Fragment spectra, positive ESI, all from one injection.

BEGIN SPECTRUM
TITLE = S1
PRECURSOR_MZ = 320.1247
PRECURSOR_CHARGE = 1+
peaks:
70.066/11.44 [C4H8N+]
72.081/3.17
84.081/7.62 [C5H10N+]
86.097/10.57 [C5H12N+]
88.039/12.78 [C3H6NO2+]
129.103/8.45 [C6H13N2O+]
130.065/25.83 [C9H8N+]
132.081/10.63 [C9H10N+]
143.045/16.43 [C5H7N2O3+]
146.061/16.08 [C9H8NO+]
159.092/10.33 [C10H11N2+]
188.071/100.00 [C11H10NO2+]
205.098/20.04 [C11H13N2O2+]
243.077/4.26 [C13H11N2O3+ (C2H7NO2 lost)]
274.120/10.75 [C14H16N3O3+ (CH2O2 lost)]
284.103/3.64
285.088/11.93 [C15H13N2O4+ (H2O + NH3 lost)]
302.113/8.15 [C15H16N3O4+ (H2O lost)]
320.125/9.33 [C15H18N3O5+ precursor]
END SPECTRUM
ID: Likely aspartyltryptophan, NC(CC(=O)O)C(=O)NC(Cc1c[nH]c2ccccc12)C(=O)O or a close isomer (C15H17N3O5, [M+H]+). Class: Carboxylic acids and derivatives. Confidence 0.72. Retention 101 s.
Ranked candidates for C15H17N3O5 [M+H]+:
- aspartyltryptophan, NC(CC(=O)O)C(=O)NC(Cc1c[nH]c2ccccc12)C(=O)O (72%)
- NC(CC(=O)NC(Cc1c[nH]c2ccccc12)C(=O)O)C(=O)O (3%)
- something else (25%)

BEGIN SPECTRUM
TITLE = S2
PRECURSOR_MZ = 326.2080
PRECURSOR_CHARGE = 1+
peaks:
70.066/100.00 [C4H8N+]
72.081/13.26 [C4H10N+]
84.081/14.53 [C5H10N+]
86.097/31.03 [C5H12N+]
110.072/5.88 [C5H8N3+]
114.038/3.25
116.071/21.00 [C5H10NO2+]
129.102/7.84 [C6H13N2O+]
183.150/59.91 [C10H19N2O+]
211.145/15.42 [C11H19N2O2+]
229.155/12.62 [C11H21N2O3+ (C5H7NO lost)]
316.936/3.36
326.207/3.83 [C16H28N3O4+ precursor]
END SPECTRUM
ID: Tentatively Pro-Ile-Pro, CCC(C)C(NC(=O)C1CCCN1)C(=O)N1CCCC1C(=O)O or a related isomer (C16H27N3O4, [M+H]+). Confidence 0.50. Retention 103 s.
Ranked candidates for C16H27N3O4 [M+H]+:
- Pro-Ile-Pro, CCC(C)C(NC(=O)C1CCCN1)C(=O)N1CCCC1C(=O)O (39%)
- Pro-Leu-Pro, CC(C)CC(NC(=O)C1CCCN1)C(=O)N1CCCC1C(=O)O (7%)
- Ile-Pro-Pro, CCC(C)C(N)C(=O)N1CCCC1C(=O)N1CCCC1C(=O)O (4%)
- something else (50%)

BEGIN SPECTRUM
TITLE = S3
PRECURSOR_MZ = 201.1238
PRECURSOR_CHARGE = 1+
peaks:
60.045/16.86 [C2H6NO+]
72.081/11.18 [C4H10N+]
74.060/8.28 [C3H8NO+]
86.097/100.00 [C5H12N+]
87.056/8.60 [C3H7N2O+]
87.100/4.28
88.039/4.07 [C3H6NO2+]
96.081/3.54
101.071/8.37 [C4H9N2O+]
128.108/18.69 [C7H14NO+ (C2H3NO2 lost)]
138.092/4.92 [C8H12NO+ (CH5NO2 lost)]
141.103/11.38 [C7H13N2O+ (C2H4O2 lost)]
156.102/15.61 [C8H14NO2+ (CH3NO lost)]
173.129/56.88 [C8H17N2O2+ (CO lost)]
END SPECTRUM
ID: Ion C9H17N2O3+, likely [M+H]+ of C9H16N2O3; structure open. Class: Carboxylic acids and derivatives. Confidence 0.87. Retention 116 s.
Ranked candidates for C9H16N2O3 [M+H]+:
- Cyclo-(Ile-Ser), CCC(C)C1NC(=O)C(CO)NC1=O (29%)
- CC(C)CC1N=C(O)C(CO)N=C1O (19%)
- something else (52%)

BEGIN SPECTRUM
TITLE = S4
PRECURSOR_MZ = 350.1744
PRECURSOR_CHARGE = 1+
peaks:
60.045/4.62 [C2H6NO+]
70.066/100.00 [C4H8N+]
72.081/26.25 [C4H10N+]
74.061/3.35
84.045/9.29 [C4H6NO+]
84.081/24.60 [C5H10N+]
86.097/46.02 [C5H12N+]
87.056/4.46 [C3H7N2O+]
110.072/8.61 [C5H8N3+]
120.081/13.57 [C8H10N+]
128.108/3.43
129.102/23.84 [C6H13N2O+]
141.103/3.90
150.059/4.01 [C5H12NO2S+]
157.097/3.14
173.129/65.87 [C8H17N2O2+]
185.093/3.08
201.125/15.38 [C9H17N2O3+]
203.103/12.77 [C8H15N2O4+]
217.134/3.27
235.118/3.01
350.171/4.73 [C14H28N3O5S+ precursor]
END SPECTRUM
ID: Ion C14H28N3O5S+, likely [M+H]+ of C14H27N3O5S; structure open. Class: Carboxylic acids and derivatives. Confidence 0.98. Retention 116 s.
Ranked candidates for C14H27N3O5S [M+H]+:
- Ser-Ile-Met, CCC(C)C(NC(=O)C(N)CO)C(=O)NC(CCSC)C(=O)O (30%)
- Ser-Leu-Met, CSCCC(NC(=O)C(CC(C)C)NC(=O)C(N)CO)C(=O)O (16%)
- something else (54%)

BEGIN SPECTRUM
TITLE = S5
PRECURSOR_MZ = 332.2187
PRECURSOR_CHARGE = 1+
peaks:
56.050/3.46
70.066/20.97 [C4H8N+]
72.081/21.92 [C4H10N+]
74.060/11.65 [C3H8NO+]
84.045/7.98 [C4H6NO+]
84.081/12.76 [C5H10N+]
86.097/15.15 [C5H12N+]
101.071/17.55 [C4H9N2O+]
102.055/4.03 [C4H8NO2+]
110.071/4.57 [C5H8N3+]
120.081/5.84 [C8H10N+]
128.107/6.81 [C7H14NO+]
129.102/14.10 [C6H13N2O+]
173.129/100.00 [C8H17N2O2+]
187.145/4.40 [C9H19N2O2+]
201.124/21.96 [C9H17N2O3+]
END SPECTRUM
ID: Ion C15H30N3O5+, likely [M+H]+ of C15H29N3O5; structure open. Confidence 0.96. Retention 119 s.
Ranked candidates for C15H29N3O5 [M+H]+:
- Thr-Val-Leu, CC(C)CC(NC(=O)C(NC(=O)C(N)C(C)O)C(C)C)C(=O)O (20%)
- Thr-Val-Ile, CCC(C)C(NC(=O)C(NC(=O)C(N)C(C)O)C(C)C)C(=O)O (14%)
- something else (66%)

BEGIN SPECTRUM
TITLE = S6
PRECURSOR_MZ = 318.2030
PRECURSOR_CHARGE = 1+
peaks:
55.055/4.76 [C4H7+]
60.045/7.39 [C2H6NO+]
70.066/42.36 [C4H8N+]
72.081/47.95 [C4H10N+]
84.045/17.35 [C4H6NO+]
84.081/53.17 [C5H10N+]
86.097/53.03 [C5H12N+]
87.056/5.59 [C3H7N2O+]
102.092/19.80 [C5H12NO+]
103.095/5.41
106.908/3.51
110.072/25.02 [C5H8N3+]
114.091/6.21 [C6H12NO+]
116.071/4.85 [C5H10NO2+]
120.081/6.30 [C8H10N+]
129.103/34.18 [C6H13N2O+]
132.102/4.41 [C6H14NO2+]
146.061/3.36
159.113/100.00 [C7H15N2O2+]
173.128/4.59 [C8H17N2O2+]
175.117/3.10
187.109/16.36 [C8H15N2O3+]
END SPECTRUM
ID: Tentatively Ser-Val-Leu, CC(C)CC(NC(=O)C(NC(=O)C(N)CO)C(C)C)C(=O)O or a related isomer (C14H27N3O5, [M+H]+). Class: Carboxylic acids and derivatives. Confidence 0.51. Retention 120 s.
Ranked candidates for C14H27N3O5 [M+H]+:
- Ser-Val-Ile, CCC(C)C(NC(=O)C(NC(=O)C(N)CO)C(C)C)C(=O)O (20%)
- Ser-Val-Leu, CC(C)CC(NC(=O)C(NC(=O)C(N)CO)C(C)C)C(=O)O (15%)
- Ser-Leu-Val, CC(C)CC(NC(=O)C(N)CO)C(=O)NC(C(=O)O)C(C)C (7%)
- something else (58%)

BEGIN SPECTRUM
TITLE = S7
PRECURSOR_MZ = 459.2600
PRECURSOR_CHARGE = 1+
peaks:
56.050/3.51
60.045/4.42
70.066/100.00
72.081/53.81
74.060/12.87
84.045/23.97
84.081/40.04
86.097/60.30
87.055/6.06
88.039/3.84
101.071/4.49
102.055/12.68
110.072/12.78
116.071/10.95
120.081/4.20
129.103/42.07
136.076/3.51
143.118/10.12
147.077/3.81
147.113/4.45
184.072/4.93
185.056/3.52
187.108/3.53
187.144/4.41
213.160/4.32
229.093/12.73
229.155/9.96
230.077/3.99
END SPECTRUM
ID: By mass alone: 143.118 C7H15N2O+, 129.103 C6H13N2O+, 116.071 C5H10NO2+, 110.072 C5H8N3+, 102.055 C4H8NO2+, 87.055 C3H7N2O+, 86.097 C5H12N+, 84.081 C5H10N+, 84.045 C4H6NO+, 74.060 C3H8NO+, 72.081 C4H10N+, 70.066 C4H8N+. Candidate ion formulas, none certain: C24H35N4O5+, score 0.24. Retention 125 s.

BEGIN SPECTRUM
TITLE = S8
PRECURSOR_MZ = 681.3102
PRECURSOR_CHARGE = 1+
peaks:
70.066/20.85 [C4H8N+]
84.044/4.32 [C4H6NO+]
84.081/33.13 [C5H10N+]
86.097/3.46
102.055/12.55 [C4H8NO2+]
120.081/6.37 [C8H10N+]
129.102/100.00 [C6H13N2O+]
163.851/3.03
240.135/12.10 [C11H18N3O3+]
241.083/3.87
477.300/3.05
482.442/3.04
681.320/3.14
END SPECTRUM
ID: Ion C30H45N6O12+, likely [M+H]+ of C30H44N6O12; structure open. A better scan would help confirm this. Confidence 0.82. Retention 125 s.

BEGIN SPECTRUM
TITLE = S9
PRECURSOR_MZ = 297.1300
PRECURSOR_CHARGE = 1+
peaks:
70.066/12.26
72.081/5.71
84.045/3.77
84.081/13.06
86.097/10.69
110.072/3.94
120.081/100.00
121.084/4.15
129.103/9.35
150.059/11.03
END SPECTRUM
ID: By mass alone: 129.103 C6H13N2O+, 86.097 C5H12N+, 84.081 C5H10N+, 72.081 C4H10N+, 70.066 C4H8N+. Candidate ion formulas, none certain: C10H21N2O8+, score 0.17. Retention 127 s.

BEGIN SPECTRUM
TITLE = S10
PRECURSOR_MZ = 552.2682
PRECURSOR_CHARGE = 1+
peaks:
70.066/29.39 [C4H8N+]
72.081/13.96 [C4H10N+]
84.045/10.33 [C4H6NO+]
84.081/34.01 [C5H10N+]
86.097/13.62 [C5H12N+]
102.055/20.53 [C4H8NO2+]
110.072/7.46 [C5H8N3+]
120.081/6.11 [C8H10N+]
129.102/100.00 [C6H13N2O+]
130.050/3.01
240.134/15.10 [C11H18N3O3+]
552.269/3.26 [C25H38N5O9+ precursor]
END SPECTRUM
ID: Composition C25H38N5O9+; not identified further. Class: Polypeptides. A better scan would help confirm this. Confidence 0.94. Retention 128 s.

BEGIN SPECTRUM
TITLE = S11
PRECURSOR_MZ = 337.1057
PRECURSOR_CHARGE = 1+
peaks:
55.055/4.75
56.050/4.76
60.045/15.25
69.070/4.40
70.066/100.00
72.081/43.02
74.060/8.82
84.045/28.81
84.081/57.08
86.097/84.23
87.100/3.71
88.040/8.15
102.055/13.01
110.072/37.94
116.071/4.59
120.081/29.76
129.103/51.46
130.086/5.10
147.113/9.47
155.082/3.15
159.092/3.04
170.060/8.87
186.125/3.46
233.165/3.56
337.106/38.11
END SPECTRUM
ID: By mass alone: 147.113 C6H15N2O2+, 130.086 C6H12NO2+, 129.103 C6H13N2O+, 120.081 C8H10N+, 110.072 C5H8N3+, 102.055 C4H8NO2+, 88.040 C3H6NO2+, 86.097 C5H12N+, 84.081 C5H10N+, 84.045 C4H6NO+, 74.060 C3H8NO+, 72.081 C4H10N+, 70.066 C4H8N+, 60.045 C2H6NO+. Retention 133 s.

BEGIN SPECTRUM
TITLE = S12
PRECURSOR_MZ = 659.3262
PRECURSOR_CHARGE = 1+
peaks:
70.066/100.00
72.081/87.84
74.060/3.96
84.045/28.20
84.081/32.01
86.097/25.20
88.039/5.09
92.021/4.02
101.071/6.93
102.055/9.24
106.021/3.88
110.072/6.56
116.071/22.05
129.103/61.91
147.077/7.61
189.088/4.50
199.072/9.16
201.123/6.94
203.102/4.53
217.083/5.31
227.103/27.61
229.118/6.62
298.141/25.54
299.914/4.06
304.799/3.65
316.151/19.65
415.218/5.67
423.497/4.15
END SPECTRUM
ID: By mass alone: 147.077 C5H11N2O3+, 129.103 C6H13N2O+, 116.071 C5H10NO2+, 110.072 C5H8N3+, 102.055 C4H8NO2+, 101.071 C4H9N2O+, 88.039 C3H6NO2+, 86.097 C5H12N+, 84.081 C5H10N+, 84.045 C4H6NO+, 72.081 C4H10N+, 70.066 C4H8N+. Retention 138 s.

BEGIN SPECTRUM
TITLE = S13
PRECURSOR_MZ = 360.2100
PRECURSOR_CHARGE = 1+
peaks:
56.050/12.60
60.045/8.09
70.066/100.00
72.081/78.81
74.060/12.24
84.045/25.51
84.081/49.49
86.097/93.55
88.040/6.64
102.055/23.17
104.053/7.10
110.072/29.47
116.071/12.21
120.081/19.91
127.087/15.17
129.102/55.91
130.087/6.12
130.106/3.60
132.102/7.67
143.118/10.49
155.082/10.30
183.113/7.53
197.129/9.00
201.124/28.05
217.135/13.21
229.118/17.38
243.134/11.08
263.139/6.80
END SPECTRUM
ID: By mass alone: 155.082 C7H11N2O2+, 143.118 C7H15N2O+, 132.102 C6H14NO2+, 130.087 C6H12NO2+, 129.102 C6H13N2O+, 127.087 C6H11N2O+, 120.081 C8H10N+, 116.071 C5H10NO2+, 110.072 C5H8N3+, 102.055 C4H8NO2+, 88.040 C3H6NO2+, 86.097 C5H12N+, 84.081 C5H10N+, 84.045 C4H6NO+, 74.060 C3H8NO+, 72.081 C4H10N+, 70.066 C4H8N+, 60.045 C2H6NO+, 56.050 C3H6N+. Retention 143 s.

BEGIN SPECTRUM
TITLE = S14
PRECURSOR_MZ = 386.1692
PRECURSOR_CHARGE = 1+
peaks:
70.066/12.90 [C4H8N+]
72.081/7.94 [C4H10N+]
74.060/1.41 [C3H8NO+]
84.045/2.94 [C4H6NO+]
84.081/6.08 [C5H10N+]
86.097/20.00 [C5H12N+]
88.039/1.16 [C3H6NO2+]
102.055/1.59 [C4H8NO2+]
110.072/3.30 [C5H8N3+]
116.071/1.18 [C5H10NO2+]
120.080/1.55 [C8H10N+]
127.087/1.85 [C6H11N2O+]
129.102/5.58 [C6H13N2O+]
143.118/1.87 [C7H15N2O+]
155.082/2.20 [C7H11N2O2+]
169.134/1.02 [C9H17N2O+]
188.069/0.98
196.058/4.17
215.140/1.35 [C10H19N2O3+]
237.085/3.34
239.101/5.42
277.104/2.82
295.114/23.69
296.116/1.25
356.158/1.28
368.159/14.64
369.163/1.28
386.170/100.00 [C20H24N3O5+ precursor]
END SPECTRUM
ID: Tentative composition C20H24N3O5+. This ion alone may not settle the call. Confidence 0.64. Retention 146 s.

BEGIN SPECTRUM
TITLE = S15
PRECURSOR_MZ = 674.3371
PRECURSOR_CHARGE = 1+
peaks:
56.050/4.04 [C3H6N+]
70.066/100.00 [C4H8N+]
72.081/32.81 [C4H10N+]
74.061/5.08 [C3H8NO+]
84.045/25.10 [C4H6NO+]
84.081/28.03 [C5H10N+]
86.097/33.54 [C5H12N+]
87.056/5.73 [C3H7N2O+]
98.060/4.52 [C5H8NO+]
101.072/4.11 [C4H9N2O+]
102.055/27.47 [C4H8NO2+]
110.072/8.78 [C5H8N3+]
115.051/7.21 [C4H7N2O2+]
129.102/42.33 [C6H13N2O+]
130.050/4.66 [C5H8NO3+]
167.082/4.15 [C8H11N2O2+]
187.072/6.61 [C7H11N2O4+]
201.088/13.51
201.124/20.85 [C9H17N2O3+]
211.109/14.86 [C10H15N2O3+]
217.119/7.17 [C9H17N2O4+]
244.093/14.10 [C9H14N3O5+]
262.248/3.88
307.015/4.01
433.315/5.04
468.916/4.44
484.288/3.92
614.990/3.82
END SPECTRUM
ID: Ion C28H48N7O12+, likely [M+H]+ of C28H47N7O12; structure open. A better scan would help confirm this. Confidence 0.82. Retention 148 s.

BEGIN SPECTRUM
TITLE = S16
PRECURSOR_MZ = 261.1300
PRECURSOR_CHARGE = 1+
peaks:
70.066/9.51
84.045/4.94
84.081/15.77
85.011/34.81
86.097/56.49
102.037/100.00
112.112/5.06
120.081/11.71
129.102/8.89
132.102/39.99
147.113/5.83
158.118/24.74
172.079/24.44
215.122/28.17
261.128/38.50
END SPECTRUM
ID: Not annotated. Retention 148 s.

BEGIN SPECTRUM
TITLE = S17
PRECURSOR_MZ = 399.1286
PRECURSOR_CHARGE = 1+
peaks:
56.050/5.85 [C3H6N+]
60.045/6.37 [C2H6NO+]
70.066/100.00 [C4H8N+]
72.081/32.13 [C4H10N+]
74.061/7.50 [C3H8NO+]
84.045/18.81 [C4H6NO+]
84.081/40.60 [C5H10N+]
86.097/72.12 [C5H12N+]
88.040/5.12 [C3H6NO2+]
102.055/8.64 [C4H8NO2+]
110.072/21.04 [C5H8N3+]
115.087/4.63 [C5H11N2O+]
116.071/7.23 [C5H10NO2+]
120.081/18.07 [C8H10N+]
129.102/43.80 [C6H13N2O+]
130.087/4.83 [C6H12NO2+]
136.076/4.72 [C8H10NO+]
141.103/6.93 [C7H13N2O+]
147.113/5.61 [C6H15N2O2+]
156.077/4.54 [C6H10N3O2+]
169.098/5.82 [C8H13N2O2+]
183.150/36.69
189.124/4.99
201.124/6.48 [C9H17N2O3+]
211.144/20.91
244.166/5.34
279.085/4.71
399.129/83.11 [C17H20N4NaO6+ precursor]
END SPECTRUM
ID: [M+Na]+ of C17H20N4O6, probably Riboflavin, Cc1cc2nc3c(=O)[nH]c(=O)nc-3n(CC(O)C(O)C(O)CO)c2cc1C. Class: Pteridines and derivatives. Confidence 0.78. Retention 149 s.
Ranked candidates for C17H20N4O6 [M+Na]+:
- Riboflavin, Cc1cc2nc3c(=O)[nH]c(=O)nc-3n(CC(O)C(O)C(O)CO)c2cc1C (78%)
- something else (22%)

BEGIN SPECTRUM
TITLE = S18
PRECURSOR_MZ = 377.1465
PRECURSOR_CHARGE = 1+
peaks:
56.050/4.13 [C3H6N+]
57.034/7.14 [C3H5O+]
69.034/11.43 [C4H5O+]
70.066/42.50 [C4H8N+]
71.049/3.55
72.081/23.74 [C4H10N+]
74.060/5.15 [C3H8NO+]
81.034/3.50
84.045/10.43 [C4H6NO+]
84.081/26.71 [C5H10N+]
86.097/58.84 [C5H12N+]
99.044/8.66 [C5H7O2+]
102.055/5.27 [C4H8NO2+]
104.053/3.31
110.072/14.54 [C5H8N3+]
116.071/3.46
120.081/13.02 [C8H10N+]
129.102/27.66 [C6H13N2O+]
136.076/3.86
143.118/4.71 [C7H15N2O+]
172.087/9.74 [C10H10N3+]
200.082/3.38
201.123/4.95 [C9H17N2O3+]
216.078/6.19 [C11H10N3O2+]
243.088/100.00 [C12H11N4O2+]
244.092/7.37
359.135/5.35 [C17H19N4O5+ (H2O lost)]
377.146/84.23 [C17H21N4O6+ precursor]
END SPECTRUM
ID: [M+H]+ of C17H20N4O6, probably Riboflavin, Cc1cc2nc3c(=O)[nH]c(=O)nc-3n(CC(O)C(O)C(O)CO)c2cc1C. Class: Pteridines and derivatives. Confidence 0.88. Retention 150 s.
Ranked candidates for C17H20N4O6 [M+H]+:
- Riboflavin, Cc1cc2nc3c(=O)[nH]c(=O)nc-3n(CC(O)C(O)C(O)CO)c2cc1C (88%)
- something else (12%)

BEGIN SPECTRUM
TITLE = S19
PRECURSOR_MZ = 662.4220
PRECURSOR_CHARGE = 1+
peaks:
60.045/4.61 [C2H6NO+]
70.066/100.00 [C4H8N+]
71.069/3.82
72.081/25.81 [C4H10N+]
74.060/4.74 [C3H8NO+]
84.045/15.75 [C4H6NO+]
84.081/25.66 [C5H10N+]
86.097/45.65 [C5H12N+]
101.071/6.71 [C4H9N2O+]
102.055/13.51 [C4H8NO2+]
104.054/3.41
110.072/18.14 [C5H8N3+]
116.071/4.35 [C5H10NO2+]
120.081/4.00 [C8H10N+]
129.103/33.98 [C6H13N2O+]
136.076/4.77 [C8H10NO+]
147.077/3.59
159.092/4.28 [C10H11N2+]
173.091/3.73
187.109/4.53 [C11H16NaO+]
201.124/7.29 [C9H17N2O3+]
203.102/5.08
212.102/3.29
215.140/4.79
314.245/3.35
437.275/3.67
534.328/14.14
662.422/17.38 [C31H57N7NaO7+ precursor]
END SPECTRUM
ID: Tentative composition C31H57N7NaO7+. Confidence 0.68. Retention 153 s.

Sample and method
Source: Mus musculus
Instrument: Q Exactive
Extract: methanol-water (1:1)
Material: duodenum
Method: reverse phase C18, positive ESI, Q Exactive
Study: ABX 3D Mouse Plates 1-16
Keywords: 3DMouse
MassIVE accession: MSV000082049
